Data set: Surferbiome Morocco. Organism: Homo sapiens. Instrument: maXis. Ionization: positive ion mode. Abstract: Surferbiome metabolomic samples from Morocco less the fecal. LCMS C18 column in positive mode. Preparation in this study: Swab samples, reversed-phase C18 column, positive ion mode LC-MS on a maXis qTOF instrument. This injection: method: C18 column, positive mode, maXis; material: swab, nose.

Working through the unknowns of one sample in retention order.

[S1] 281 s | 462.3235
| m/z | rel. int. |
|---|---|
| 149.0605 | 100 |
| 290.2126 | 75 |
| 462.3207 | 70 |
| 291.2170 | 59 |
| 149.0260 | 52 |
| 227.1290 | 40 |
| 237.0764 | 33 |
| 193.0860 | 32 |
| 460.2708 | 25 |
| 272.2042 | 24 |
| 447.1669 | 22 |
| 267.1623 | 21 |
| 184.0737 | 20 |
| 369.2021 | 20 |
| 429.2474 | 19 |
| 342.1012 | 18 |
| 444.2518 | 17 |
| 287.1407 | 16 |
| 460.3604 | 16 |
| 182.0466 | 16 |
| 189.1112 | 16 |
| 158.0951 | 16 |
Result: Tentative formulas, best first: C27H44NO5+, score 0.44. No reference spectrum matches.

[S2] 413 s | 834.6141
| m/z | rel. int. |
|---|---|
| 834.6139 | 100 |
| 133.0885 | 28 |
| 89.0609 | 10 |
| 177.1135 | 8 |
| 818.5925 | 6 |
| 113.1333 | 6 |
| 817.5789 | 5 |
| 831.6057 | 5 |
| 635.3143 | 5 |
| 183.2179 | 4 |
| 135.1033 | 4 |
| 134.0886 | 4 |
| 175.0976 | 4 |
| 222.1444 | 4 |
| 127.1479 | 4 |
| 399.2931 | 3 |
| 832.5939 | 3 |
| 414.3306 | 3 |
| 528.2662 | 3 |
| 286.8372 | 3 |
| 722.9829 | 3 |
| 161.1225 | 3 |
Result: Small ions: 127.1479 C9H19+, 113.1333 C8H17+, 89.0609 C4H9O2+. No formula scored well. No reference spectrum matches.

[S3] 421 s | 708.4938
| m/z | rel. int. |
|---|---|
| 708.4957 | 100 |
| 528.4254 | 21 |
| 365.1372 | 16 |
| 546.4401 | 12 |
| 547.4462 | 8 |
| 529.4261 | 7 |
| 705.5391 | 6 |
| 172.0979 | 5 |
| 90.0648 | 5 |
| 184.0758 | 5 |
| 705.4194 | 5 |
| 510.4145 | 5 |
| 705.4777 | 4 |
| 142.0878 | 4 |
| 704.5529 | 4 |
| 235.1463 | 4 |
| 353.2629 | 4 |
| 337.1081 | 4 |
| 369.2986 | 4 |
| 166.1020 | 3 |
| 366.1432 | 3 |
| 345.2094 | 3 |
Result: Mass differences fit C6H10O5 to 546.4401, C6H12O6 to 528.4254. No formula scored well. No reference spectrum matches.

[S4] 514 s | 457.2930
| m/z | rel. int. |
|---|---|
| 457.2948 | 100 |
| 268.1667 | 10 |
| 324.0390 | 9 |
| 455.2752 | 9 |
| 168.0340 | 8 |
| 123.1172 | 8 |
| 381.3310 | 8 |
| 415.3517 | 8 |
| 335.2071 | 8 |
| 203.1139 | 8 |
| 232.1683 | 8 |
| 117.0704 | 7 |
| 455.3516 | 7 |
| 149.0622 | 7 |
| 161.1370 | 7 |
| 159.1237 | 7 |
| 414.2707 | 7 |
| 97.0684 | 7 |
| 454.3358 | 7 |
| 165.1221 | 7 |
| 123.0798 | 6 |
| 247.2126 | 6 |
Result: Best ion formula, uncertain: C26H42NaO5+. This ion alone may not settle the call.

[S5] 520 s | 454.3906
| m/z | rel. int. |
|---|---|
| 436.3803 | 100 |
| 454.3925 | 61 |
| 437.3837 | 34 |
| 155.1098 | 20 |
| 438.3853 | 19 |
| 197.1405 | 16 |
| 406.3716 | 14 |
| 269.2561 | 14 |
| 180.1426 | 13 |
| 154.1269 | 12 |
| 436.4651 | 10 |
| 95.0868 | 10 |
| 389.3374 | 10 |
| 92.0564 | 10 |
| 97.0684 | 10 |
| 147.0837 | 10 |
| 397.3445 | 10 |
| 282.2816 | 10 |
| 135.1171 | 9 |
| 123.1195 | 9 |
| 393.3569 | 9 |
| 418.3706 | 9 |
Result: Best ion formula, uncertain: C27H52NO4+.

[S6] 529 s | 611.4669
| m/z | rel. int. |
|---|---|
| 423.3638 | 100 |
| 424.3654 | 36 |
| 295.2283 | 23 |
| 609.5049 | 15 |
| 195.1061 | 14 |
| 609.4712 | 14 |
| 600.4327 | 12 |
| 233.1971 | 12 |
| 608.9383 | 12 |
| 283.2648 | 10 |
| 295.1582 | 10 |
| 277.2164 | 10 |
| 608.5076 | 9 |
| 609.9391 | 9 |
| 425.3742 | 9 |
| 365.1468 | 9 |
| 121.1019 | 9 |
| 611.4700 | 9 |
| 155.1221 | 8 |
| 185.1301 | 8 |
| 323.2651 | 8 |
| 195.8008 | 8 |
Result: Best ion formula, uncertain: C39H63O5+. The call may need more than this one scan. (p = 0.62).
Assigned peaks: 121.1019 = C9H13+; 277.2164 = C18H29O2+; 283.2648 = C18H35O2+; 295.1582 = C16H23O5+; 295.2283 = C18H31O3+; 423.3638 = C30H47O+ loss of C9H16O4; 611.4700 = C39H63O5+ (precursor)

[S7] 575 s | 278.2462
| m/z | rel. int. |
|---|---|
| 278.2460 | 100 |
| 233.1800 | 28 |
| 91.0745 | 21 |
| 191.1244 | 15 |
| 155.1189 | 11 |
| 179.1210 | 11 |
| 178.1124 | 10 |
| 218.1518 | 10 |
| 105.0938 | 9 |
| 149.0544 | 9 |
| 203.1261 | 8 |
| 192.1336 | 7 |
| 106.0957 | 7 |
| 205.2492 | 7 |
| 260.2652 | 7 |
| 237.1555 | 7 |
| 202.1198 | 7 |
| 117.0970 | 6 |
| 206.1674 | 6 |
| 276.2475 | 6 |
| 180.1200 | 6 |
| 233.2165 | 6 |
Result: No formula scored well. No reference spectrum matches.
